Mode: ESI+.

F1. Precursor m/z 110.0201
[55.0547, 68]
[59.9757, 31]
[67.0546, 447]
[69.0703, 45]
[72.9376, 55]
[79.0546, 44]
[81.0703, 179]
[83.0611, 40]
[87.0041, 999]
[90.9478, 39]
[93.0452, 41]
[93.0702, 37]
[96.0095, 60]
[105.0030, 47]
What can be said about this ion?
Reads as magnesium adduct ion (MgC2H4N3O+). This scan alone may not settle the call. Estimated probability 0.90. RT = 3.7 min

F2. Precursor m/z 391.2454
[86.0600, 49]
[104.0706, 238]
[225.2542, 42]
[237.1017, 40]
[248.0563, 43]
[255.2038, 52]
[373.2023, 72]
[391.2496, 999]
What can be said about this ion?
Low-mass fragments fit 104.0706 C4H10NO2+, 86.0600 C4H8NO+. No confident formula. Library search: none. RT = 3.7 min

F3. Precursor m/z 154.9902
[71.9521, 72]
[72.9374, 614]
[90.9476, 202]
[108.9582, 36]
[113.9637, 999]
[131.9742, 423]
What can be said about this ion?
Reads as inorganic or metal-containing ion. Estimated probability 0.80. RT = 3.7 min

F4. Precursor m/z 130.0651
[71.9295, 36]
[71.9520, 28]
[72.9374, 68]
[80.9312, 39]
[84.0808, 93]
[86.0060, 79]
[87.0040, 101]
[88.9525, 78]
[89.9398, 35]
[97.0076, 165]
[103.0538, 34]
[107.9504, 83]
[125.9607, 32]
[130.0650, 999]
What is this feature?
Composition C9H8N+; not identified further. This ion alone may not settle the call. RT = 3.8 min

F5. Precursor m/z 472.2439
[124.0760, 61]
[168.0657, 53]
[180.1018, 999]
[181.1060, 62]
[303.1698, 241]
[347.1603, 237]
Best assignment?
Low-mass fragments fit 168.0657 C8H10NO3+, 124.0760 C7H10NO+. No confident formula. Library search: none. RT = 3.8 min

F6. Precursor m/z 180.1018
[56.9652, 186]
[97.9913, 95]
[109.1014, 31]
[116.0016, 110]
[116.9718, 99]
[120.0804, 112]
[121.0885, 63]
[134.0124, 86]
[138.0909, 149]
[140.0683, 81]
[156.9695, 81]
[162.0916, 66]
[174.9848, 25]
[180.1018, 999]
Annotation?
Composition C10H14NO2+; not identified further. RT = 3.8 min

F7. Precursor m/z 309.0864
[73.8747, 21]
[206.0855, 33]
[263.0814, 999] = C16H11N2O2+
[263.1083, 35]
[264.0857, 134]
[280.9971, 23]
[281.0923, 459] = C16H13N2O3+
[309.0867, 863] = C17H13N2O4+ (precursor)
Best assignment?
[M+H]+ of C17H12N2O4, probably Flazin, O=C(O)c1cc2c([nH]c3ccccc32)c(-c2ccc(CO)o2)n1. Estimated probability 0.75. RT = 3.8 min.
Possible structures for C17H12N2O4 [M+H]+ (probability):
  Flazin, O=C(O)c1cc2c([nH]c3ccccc32)c(-c2ccc(CO)o2)n1, p=75%
  none of these, p=25%

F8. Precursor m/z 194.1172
[58.0656, 170] = C3H8N+
[59.0734, 13]
[71.9520, 113]
[84.9599, 17]
[107.0496, 23]
[111.9680, 19]
[112.9787, 15]
[130.9890, 33]
[135.0440, 614] = C8H7O2+
[135.1165, 22]
[136.0477, 28]
[137.0964, 25] = C9H13O+
[194.1176, 999] = C11H16NO2+ (precursor)
Which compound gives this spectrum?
Ion C11H16NO2+, likely [M]+ of C11H16NO2; structure open. Estimated probability 0.80. RT = 3.9 min.
Possible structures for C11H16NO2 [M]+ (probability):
  (4-carboxyphenyl)methyl-trimethylazanium, C[N+](C)(C)Cc1ccc(C(=O)O)cc1, p=48%
  (3-carboxyphenyl)methyl-trimethylazanium, C[N+](C)(C)Cc1cccc(C(=O)O)c1, p=3%
  none of these, p=49%

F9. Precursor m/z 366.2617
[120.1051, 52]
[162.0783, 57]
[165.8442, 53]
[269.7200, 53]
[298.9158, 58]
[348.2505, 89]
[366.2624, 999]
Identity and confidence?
Ion formula probably C19H37NNaO4+. This scan alone may not settle the call. RT = 3.9 min

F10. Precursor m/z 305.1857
[55.0066, 58]
[63.9193, 52]
[140.0901, 78]
[180.1019, 999] = C10H14NO2+
[182.1174, 360] = C10H16NO2+
[245.1641, 143] = C15H21N2O+
[246.0486, 67]
[305.1851, 110] = C17H25N2O3+ (precursor)
Identity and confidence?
Ion formula probably C17H25N2O3+. This scan alone may not settle the call. Estimated probability 0.74. RT = 4.0 min

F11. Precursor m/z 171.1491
[72.0446, 623] = C3H6NO+
[72.9373, 66]
[83.0856, 227] = C6H11+
[88.9526, 97]
[89.0709, 999] = C3H9N2O+
[89.9399, 174]
[107.9503, 173]
[125.9610, 93]
[130.9660, 382]
[143.0854, 77]
[148.0185, 78]
[148.9683, 183]
[148.9781, 790]
[171.1491, 876] = C9H19N2O+ (precursor)
Identity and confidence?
Tentatively 3-Cyclohexyl-1,1-dimethylurea, CN(C)C(=O)NC1CCCCC1 (C9H18N2O, [M+H]+). Estimated probability 0.59. RT = 4.0 min.
Possible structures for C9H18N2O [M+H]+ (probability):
  3-Cyclohexyl-1,1-dimethylurea, CN(C)C(=O)NC1CCCCC1, p=59%
  none of these, p=41%

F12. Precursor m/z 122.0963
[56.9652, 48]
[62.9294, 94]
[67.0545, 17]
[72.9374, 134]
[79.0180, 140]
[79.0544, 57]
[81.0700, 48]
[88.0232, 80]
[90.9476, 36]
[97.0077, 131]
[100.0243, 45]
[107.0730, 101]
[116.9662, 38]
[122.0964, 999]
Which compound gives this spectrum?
Composition C8H12N+; not identified further. This scan alone may not settle the call. RT = 4.1 min

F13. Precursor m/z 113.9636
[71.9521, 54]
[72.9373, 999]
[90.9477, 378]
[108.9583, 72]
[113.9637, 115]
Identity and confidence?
Reads as iron adduct ion (FeC2H4NO+). Estimated probability 0.97. RT = 4.2 min

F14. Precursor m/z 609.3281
[124.0757, 200] = C7H10NO+
[180.1018, 999] = C10H14NO2+
[214.1116, 30]
[224.9600, 30]
[303.1695, 345] = C17H23N2O3+
[317.1502, 37]
[432.9982, 30]
What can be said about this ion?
Ion formula probably C33H45N4O7+. Likely class: Tetrapyrroles and derivatives. Estimated probability 0.87. RT = 4.2 min

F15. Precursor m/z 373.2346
[81.0698, 20] = C6H9+
[93.0696, 40] = C7H9+
[95.0853, 60] = C7H11+
[107.0852, 50] = C8H11+
[133.1012, 35] = C10H13+
[145.1008, 42] = C11H13+
[147.1166, 39] = C11H15+
[159.1166, 39] = C12H15+
[213.1636, 37] = C16H21+
[337.2508, 42]
[354.2508, 41]
[355.2232, 52] = C21H32NaO3+
[355.2623, 308]
[373.2343, 999] = C21H34NaO4+ (precursor)
What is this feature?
Ion formula probably C21H34NaO4+. Estimated probability 0.50. RT = 4.3 min.
Possible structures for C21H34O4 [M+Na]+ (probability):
  Tetrahydrocorticosterone, CC12CC(O)C3C(CCC4CC(O)CCC43C)C1CCC2C(=O)CO, p=38%
  none of these, p=62%

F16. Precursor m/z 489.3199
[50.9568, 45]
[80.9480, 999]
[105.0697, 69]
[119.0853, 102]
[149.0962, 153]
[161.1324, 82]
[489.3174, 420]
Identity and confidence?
Ion formula probably C27H46NaO6+. This scan alone may not settle the call. Some main peaks are unassigned, so the spectrum may be mixed. RT = 4.4 min

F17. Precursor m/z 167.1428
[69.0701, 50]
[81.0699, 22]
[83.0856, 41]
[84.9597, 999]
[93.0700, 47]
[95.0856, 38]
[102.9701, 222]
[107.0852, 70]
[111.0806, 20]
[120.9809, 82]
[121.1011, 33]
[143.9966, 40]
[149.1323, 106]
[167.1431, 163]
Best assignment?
Composition C11H19O+; not identified further. Some main peaks are unassigned, so the spectrum may be mixed. RT = 4.4 min

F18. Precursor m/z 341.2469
[81.0700, 85] = C6H9+
[93.0698, 81] = C7H9+
[107.0856, 78] = C8H11+
[119.0853, 72] = C9H11+
[133.1009, 80] = C10H13+
[147.1169, 76] = C11H15+
[159.1166, 108] = C12H15+
[171.1164, 127] = C13H15+
[185.1323, 103] = C14H17+
[213.1272, 74] = C15H17O+
[213.1626, 116]
[231.1383, 79] = C15H19O2+
[281.2256, 131] = C21H29+
[341.2472, 999] = C23H33O2+ (precursor)
What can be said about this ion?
Ion C23H33O2+, likely [M+H-2H2O]+ of C23H36O4; structure open. Likely class: Steroids and steroid derivatives. Estimated probability 0.85. RT = 4.6 min.
Possible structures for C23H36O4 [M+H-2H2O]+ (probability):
  CC(CC(=O)O)C1CCC2C3C=CC4CC(O)CCC4(C)C3CC(O)C12C, p=8%
  CC(CC(=O)O)C1C=CC2C3C(O)CC4CC(O)CCC4(C)C3CCC12C (in silico), p=3%
  none of these, p=89%

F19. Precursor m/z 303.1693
[61.9950, 30]
[73.9807, 31]
[77.9298, 30]
[124.0752, 36]
[154.1769, 37]
[166.0865, 179] = C9H12NO2+
[167.0813, 38]
[180.1009, 148] = C10H14NO2+
[197.7684, 32]
[230.1441, 39]
[243.1489, 999] = C15H19N2O+
[244.1546, 44]
[303.1691, 934] = C17H23N2O3+ (precursor)
Best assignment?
[M+H]+ of C17H22N2O3; a weak lead is CCC1=C(C)C(=O)NC1=Cc1[nH]c(C)c(CCC(=O)O)c1C or something close to it. Estimated probability 0.51. RT = 4.6 min.
Possible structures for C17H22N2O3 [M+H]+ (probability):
  CCC1=C(C)C(=O)NC1=Cc1[nH]c(C)c(CCC(=O)O)c1C, p=29%
  CCC1=C(CC)C(=Cc2[nH]cc(CCC(=O)O)c2C)NC1=O, p=5%
  CCC1=C(C)C(=O)NC1=Cc1cc(C)c(CCCC(=O)O)[nH]1, p=4%
  none of these, p=62%

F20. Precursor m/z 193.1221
[58.0656, 383]
[93.0698, 84] = C7H9+
[95.0855, 94] = C7H11+
[105.0698, 230] = C8H9+
[111.9682, 73]
[119.0855, 844] = C9H11+
[122.8821, 50]
[133.1011, 205] = C10H13+
[135.0440, 999] = C8H7O2+
[137.0959, 51] = C9H13O+
[147.1166, 817] = C11H15+
[175.1122, 65] = C12H15O+
[175.1480, 266]
[193.1225, 243] = C12H17O2+ (precursor)
What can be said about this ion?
Ion C12H17O2+, likely [M+H]+ of C12H16O2; structure open. Estimated probability 0.87. RT = 4.6 min

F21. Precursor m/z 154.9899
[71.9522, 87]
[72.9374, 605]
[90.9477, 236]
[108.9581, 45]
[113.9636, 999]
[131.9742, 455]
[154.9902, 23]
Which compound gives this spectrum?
Reads as inorganic or metal-containing ion. Estimated probability 0.80. RT = 4.7 min

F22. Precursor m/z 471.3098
[95.0850, 82] = C7H11+
[111.0807, 87] = C7H11O+
[123.0534, 67]
[123.9999, 65]
[133.0998, 77]
[147.1167, 107] = C11H15+
[180.8999, 64]
[193.1884, 65]
[271.7604, 74]
[431.2775, 999] = C26H39O5+
[471.3066, 356] = C29H43O5+ (precursor)
What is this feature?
Ion formula probably C29H43O5+. Estimated probability 0.50. RT = 4.7 min

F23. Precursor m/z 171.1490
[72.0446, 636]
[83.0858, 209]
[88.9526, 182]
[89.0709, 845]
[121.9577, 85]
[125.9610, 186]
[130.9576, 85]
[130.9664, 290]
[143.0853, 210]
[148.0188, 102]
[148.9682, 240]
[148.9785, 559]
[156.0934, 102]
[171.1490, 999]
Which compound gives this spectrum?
Ion C9H19N2O+, likely [M+H]+ of C9H18N2O; structure open. RT = 4.7 min

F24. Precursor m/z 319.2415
[81.0700, 49] = C6H9+
[95.0855, 50] = C7H11+
[157.1011, 63] = C12H13+
[159.1166, 100] = C12H15+
[173.1314, 54]
[197.1328, 61] = C15H17+
[209.1326, 123] = C16H17+
[211.1481, 71] = C16H19+
[223.1480, 183] = C17H19+
[237.1642, 64] = C18H21+
[249.1638, 49] = C19H21+
[263.1792, 93] = C20H23+
[277.1955, 61] = C21H25+
[319.2416, 999] = C24H31+ (precursor)
Best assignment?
Ion formula probably C24H31+. Estimated probability 0.77. RT = 4.7 min

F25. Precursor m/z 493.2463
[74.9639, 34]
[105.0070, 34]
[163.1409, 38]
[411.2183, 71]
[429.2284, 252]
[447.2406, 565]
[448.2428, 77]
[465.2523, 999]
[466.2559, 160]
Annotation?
Mass differences fit CO to 465.2523, CH2O2 to 447.2406. No confident formula. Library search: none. RT = 4.7 min

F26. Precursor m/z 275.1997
[67.0545, 90] = C5H7+
[81.0700, 98] = C6H9+
[91.0542, 280] = C7H7+
[95.0854, 113] = C7H11+
[105.0698, 277] = C8H9+
[107.0856, 71] = C8H11+
[117.0696, 81] = C9H9+
[119.0854, 332] = C9H11+
[131.0856, 76] = C10H11+
[133.1008, 140] = C10H13+
[145.1014, 87] = C11H13+
[147.1165, 106] = C11H15+
[173.1319, 71] = C13H17+
[275.2000, 999] = C18H27O2+ (precursor)
Annotation?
Composition C18H27O2+; not identified further. This scan alone may not settle the call. Estimated probability 0.96. RT = 4.8 min

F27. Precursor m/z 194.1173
[57.0704, 102] = C4H9+
[58.0655, 194] = C3H8N+
[71.9521, 150]
[95.0854, 82] = C7H11+
[109.1011, 161] = C8H13+
[111.0803, 73] = C7H11O+
[112.9784, 30]
[125.0961, 53] = C8H13O+
[130.9887, 105]
[135.0439, 654] = C8H7O2+
[149.1326, 88]
[167.1427, 70]
[175.1480, 47]
[194.1173, 999] = C11H16NO2+ (precursor)
Best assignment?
Ion C11H16NO2+, likely [M]+ of C11H16NO2; structure open. Estimated probability 0.81. RT = 4.8 min.
Possible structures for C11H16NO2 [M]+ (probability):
  (4-carboxyphenyl)methyl-trimethylazanium, C[N+](C)(C)Cc1ccc(C(=O)O)cc1, p=46%
  none of these, p=54%

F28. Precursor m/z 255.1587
[57.0703, 58] = C4H9+
[109.1010, 123] = C8H13+
[135.0805, 50] = C9H11O+
[137.0955, 37]
[139.0755, 128] = C8H11O2+
[149.1325, 121] = C11H17+
[151.1482, 71] = C11H19+
[167.1429, 41] = C11H19O+
[193.1586, 41] = C13H21O+
[195.1377, 999] = C12H19O2+
[196.1404, 39]
[204.9317, 52]
[232.9280, 73]
[243.3035, 38]
Identity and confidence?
Ion C14H23O4+, likely [M+H]+ of C14H22O4; structure open. Estimated probability 0.89. RT = 4.8 min

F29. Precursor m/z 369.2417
[93.0699, 83] = C7H9+
[105.0700, 129] = C8H9+
[135.1167, 83] = C10H15+
[145.1012, 114] = C11H13+
[147.1176, 74] = C11H15+
[157.1013, 93] = C12H13+
[159.1170, 81] = C12H15+
[173.0965, 109] = C12H13O+
[209.1324, 88] = C16H17+
[225.1635, 76] = C17H21+
[227.1432, 84] = C16H19O+
[333.2218, 102] = C24H29O+
[351.2334, 374]
[369.2413, 999] = C24H33O3+ (precursor)
Identity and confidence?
Composition C24H33O3+; not identified further. Likely class: Steroids and steroid derivatives. Estimated probability 0.99. RT = 4.8 min.
Possible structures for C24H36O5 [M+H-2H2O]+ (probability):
  6,7-diketolithocholic acid, CC(CCC(=O)O)C1CCC2C3C(=O)C(=O)C4CC(O)CCC4(C)C3CCC12C, p=19%
  2beta,3beta-Dihydroxy-6-oxo-5alpha-chol-7-en-24-oic acid, CC(CCC(=O)O)C1CCC2C3=CC(=O)C4CC(O)C(O)CC4(C)C3CCC21C, p=7%
  7alpha,12alpha-dihydroxy-3-oxochol-4-en-24-oate, CC(CCC(=O)O)C1CCC2C3C(O)CC4=CC(=O)CCC4(C)C3CC(O)C12C, p=6%
  3alpha,12alpha-Dihydroxy-6-oxo-5beta-chol-7-en-24-oic Acid, CC(CCC(=O)O)C1CCC2C3=CC(=O)C4CC(O)CCC4(C)C3CC(O)C21C, p=4%
  3alpha-Hydroxy-1,7-dioxo-5beta-cholan-24-oic Acid, CC(CCC(=O)O)C1CCC2C3C(=O)CC4CC(O)CC(=O)C4(C)C3CCC12C, p=4%
  none of these, p=60%

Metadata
Organism or sample type: Rattus
Mass spectrometer: Q Exactive
Preparation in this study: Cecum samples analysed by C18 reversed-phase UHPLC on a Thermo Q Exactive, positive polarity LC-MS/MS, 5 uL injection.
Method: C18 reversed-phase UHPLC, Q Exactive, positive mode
Material: cecum
Title: SEED - Rat Cecum
Keywords: SEED, CMI, rat, cecum
